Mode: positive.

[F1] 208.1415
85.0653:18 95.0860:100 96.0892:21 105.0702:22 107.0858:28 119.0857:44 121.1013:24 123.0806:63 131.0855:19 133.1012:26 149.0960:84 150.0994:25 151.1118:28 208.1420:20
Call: The ion is C13H19O2+. What was isolated is the M+1 isotope of that ion. Retention 122 s.

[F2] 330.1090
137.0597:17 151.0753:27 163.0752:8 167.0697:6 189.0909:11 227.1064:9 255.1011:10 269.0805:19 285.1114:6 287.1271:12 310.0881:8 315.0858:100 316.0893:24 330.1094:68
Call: Likely metal adduct ion. Retention 163 s.

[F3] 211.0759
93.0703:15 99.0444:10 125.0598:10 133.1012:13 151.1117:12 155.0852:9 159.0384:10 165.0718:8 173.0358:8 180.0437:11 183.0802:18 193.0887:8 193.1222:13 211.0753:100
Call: Ion formula probably C14H11O2+. The call may need more than this one scan. Retention 145 s.

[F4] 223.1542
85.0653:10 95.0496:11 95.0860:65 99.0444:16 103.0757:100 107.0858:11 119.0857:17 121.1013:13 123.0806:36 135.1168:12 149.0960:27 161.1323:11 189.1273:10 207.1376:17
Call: Tentatively Tetraglyme, COCCOCCOCCOCCOC (C10H22O5, [M+H]+). Retention 122 s.
Assigned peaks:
- 85.0653: C5H9O+
- 95.0496: C6H7O+
- 95.0860: C7H11+
- 99.0444: C5H7O2+
- 103.0757: C5H11O2+
- 107.0858: C8H11+
- 119.0857: C9H11+
- 121.1013: C9H13+
- 123.0806: C8H11O+
Ranked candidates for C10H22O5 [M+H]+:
- Tetraglyme, COCCOCCOCCOCCOC (0.57)
- none of these (0.43)

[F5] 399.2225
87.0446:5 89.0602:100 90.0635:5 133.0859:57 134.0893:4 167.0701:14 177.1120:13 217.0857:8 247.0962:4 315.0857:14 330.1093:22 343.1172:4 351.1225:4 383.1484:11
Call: Ion C17H35O10+, likely [M+H]+ of C17H34O10; structure open. A better scan would help confirm this. Retention 139 s.
Assigned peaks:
- 87.0446: C4H7O2+
- 89.0602: C4H9O2+
- 167.0701: C9H11O3+
- 217.0857: C13H13O3+
Ranked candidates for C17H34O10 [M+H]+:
- O=COCCOCCOCCOCCOCCOCCOCCOCCO (in silico) (0.15)
- O=C(O)CCOCCOCCOCCOCCOCCOCCOCCO (0.07)
- none of these (0.78)

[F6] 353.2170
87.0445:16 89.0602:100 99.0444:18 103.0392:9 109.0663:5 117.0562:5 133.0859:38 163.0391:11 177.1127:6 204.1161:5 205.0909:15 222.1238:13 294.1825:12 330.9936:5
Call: Tentatively Octaethylene glycol, OCCOCCOCCOCCOCCOCCOCCOCCO (C16H34O9, [M+H-H2O]+). This ion alone may not settle the call. Retention 121 s.
Assigned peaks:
- 87.0445: C4H7O2+
- 89.0602: C4H9O2+
- 99.0444: C5H7O2+
- 103.0392: C4H7O3+
- 163.0391: C9H7O3+

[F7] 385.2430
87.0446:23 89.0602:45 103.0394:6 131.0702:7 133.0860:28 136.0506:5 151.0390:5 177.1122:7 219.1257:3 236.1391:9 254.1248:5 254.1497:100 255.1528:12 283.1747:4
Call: The ion is C17H37O9+. A better scan would help confirm this. Retention 136 s.

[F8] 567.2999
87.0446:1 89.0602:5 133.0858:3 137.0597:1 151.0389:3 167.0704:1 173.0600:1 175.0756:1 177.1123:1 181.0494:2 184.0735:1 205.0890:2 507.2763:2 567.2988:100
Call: Ion C24H48NaO13+, likely [M+Na]+ of C24H48O13; structure open. This ion alone may not settle the call. Retention 164 s.
Assigned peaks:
- 87.0446: C4H7O2+
- 89.0602: C4H9O2+
- 137.0597: C8H9O2+
- 151.0389: C8H7O3+
- 167.0704: C9H11O3+
- 173.0600: C11H9O2+
- 175.0756: C11H11O2+
- 181.0494: C9H9O4+
- 184.0735: C9H12O4+•
- 507.2763: C22H44NaO11+ (loss of C2H4O2)
- 567.2988: C24H48NaO13+ (precursor)

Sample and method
Sample origin: Homo sapiens
MS platform: Q Exactive
Preparation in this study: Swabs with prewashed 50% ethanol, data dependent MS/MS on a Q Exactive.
Sample: extract: 50% ethanol swab; material: skin or object surface swab
Project: MS Group 4 Person 4.1 through 4.4
Accession: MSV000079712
